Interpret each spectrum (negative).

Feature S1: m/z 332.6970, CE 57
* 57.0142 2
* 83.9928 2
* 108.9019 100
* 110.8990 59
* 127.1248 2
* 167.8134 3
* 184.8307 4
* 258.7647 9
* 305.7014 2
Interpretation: Likely inorganic or metal-containing ion. (p = 0.80). tR 411 s.

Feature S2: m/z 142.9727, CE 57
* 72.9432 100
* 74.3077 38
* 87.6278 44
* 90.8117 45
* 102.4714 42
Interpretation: Likely inorganic or metal-containing ion. A better scan would help confirm this. (p = 0.78). tR 407 s.

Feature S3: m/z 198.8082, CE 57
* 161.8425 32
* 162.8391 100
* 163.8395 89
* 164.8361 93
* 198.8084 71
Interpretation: Likely inorganic or metal-containing ion. (p = 0.80). tR 420 s.

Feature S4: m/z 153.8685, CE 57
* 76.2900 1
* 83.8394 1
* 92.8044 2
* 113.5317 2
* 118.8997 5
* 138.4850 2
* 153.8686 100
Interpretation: Likely inorganic or metal-containing ion. A better scan would help confirm this. (p = 0.78). tR 417 s.

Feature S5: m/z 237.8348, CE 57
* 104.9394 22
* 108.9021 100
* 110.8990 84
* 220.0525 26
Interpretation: Likely inorganic or metal-containing ion. (p = 0.65). tR 413 s.

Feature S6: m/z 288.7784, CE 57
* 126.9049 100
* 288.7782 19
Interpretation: Likely inorganic or metal-containing ion. (p = 0.65). tR 417 s.

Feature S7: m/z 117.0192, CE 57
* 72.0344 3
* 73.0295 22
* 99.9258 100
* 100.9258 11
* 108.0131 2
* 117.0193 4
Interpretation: C4H5O4-; most likely C4H6O4 as [M-H]-. No structure assigned. The spectrum may be mixed. tR 409 s.

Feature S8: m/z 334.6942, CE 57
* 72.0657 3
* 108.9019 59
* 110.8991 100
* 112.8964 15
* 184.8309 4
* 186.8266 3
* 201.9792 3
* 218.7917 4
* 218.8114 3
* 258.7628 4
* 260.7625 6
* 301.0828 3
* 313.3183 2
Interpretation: Likely inorganic or metal-containing ion. (p = 0.80). tR 412 s.

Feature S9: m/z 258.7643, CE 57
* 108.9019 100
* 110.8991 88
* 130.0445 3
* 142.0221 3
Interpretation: Likely inorganic or metal-containing ion. (p = 0.80). tR 410 s.

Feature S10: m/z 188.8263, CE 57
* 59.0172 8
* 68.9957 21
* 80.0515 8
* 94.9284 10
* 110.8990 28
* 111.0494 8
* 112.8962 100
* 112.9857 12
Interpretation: Likely inorganic or metal-containing ion. (p = 0.65). tR 413 s.

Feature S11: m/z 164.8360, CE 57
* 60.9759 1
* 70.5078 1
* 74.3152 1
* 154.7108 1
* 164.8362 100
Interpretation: Likely inorganic or metal-containing ion. A better scan would help confirm this. (p = 0.78). tR 410 s.

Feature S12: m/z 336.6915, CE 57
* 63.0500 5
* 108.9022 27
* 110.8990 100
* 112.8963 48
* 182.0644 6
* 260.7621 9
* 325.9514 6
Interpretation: Likely inorganic or metal-containing ion. (p = 0.80). tR 412 s.

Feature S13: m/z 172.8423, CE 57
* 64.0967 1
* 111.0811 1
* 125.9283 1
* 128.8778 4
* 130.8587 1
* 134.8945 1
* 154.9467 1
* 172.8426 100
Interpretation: Likely inorganic or metal-containing ion. A better scan would help confirm this. (p = 0.78). tR 419 s.

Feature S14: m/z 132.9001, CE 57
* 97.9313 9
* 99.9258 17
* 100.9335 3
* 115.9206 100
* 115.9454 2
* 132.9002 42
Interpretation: Likely inorganic or metal-containing ion. (p = 0.80) The spectrum may be mixed. tR 408 s.

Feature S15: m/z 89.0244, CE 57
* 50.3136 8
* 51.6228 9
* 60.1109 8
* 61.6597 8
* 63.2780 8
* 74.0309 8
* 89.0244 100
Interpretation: Ion formula probably C3H5O3-. A better scan would help confirm this. tR 410 s.

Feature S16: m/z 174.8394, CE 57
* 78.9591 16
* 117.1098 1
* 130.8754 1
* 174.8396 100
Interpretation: Likely inorganic or metal-containing ion. A better scan would help confirm this. (p = 0.78). tR 419 s.

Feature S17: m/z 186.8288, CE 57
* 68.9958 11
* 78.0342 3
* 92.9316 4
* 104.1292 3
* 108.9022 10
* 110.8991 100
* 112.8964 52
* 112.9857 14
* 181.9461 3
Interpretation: Likely inorganic or metal-containing ion. (p = 0.80). tR 414 s.

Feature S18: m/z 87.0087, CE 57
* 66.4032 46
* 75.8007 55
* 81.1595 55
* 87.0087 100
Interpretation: Ion formula probably C3H3O3-. A better scan would help confirm this. Much of the strong signal is not assigned to this ion. tR 409 s.

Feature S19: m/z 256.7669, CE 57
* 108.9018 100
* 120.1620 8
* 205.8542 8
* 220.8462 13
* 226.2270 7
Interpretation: Likely inorganic or metal-containing ion. (p = 0.65). tR 415 s.

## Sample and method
Sample origin: Homo sapiens
Instrument: Thermo Q Exactive HF hybrid Orbitrap
Strain: A549
Treatment: mock infection (DMEM only)
Time: 4 days
Material: A549 cells
Run details: genotype: Human
Study: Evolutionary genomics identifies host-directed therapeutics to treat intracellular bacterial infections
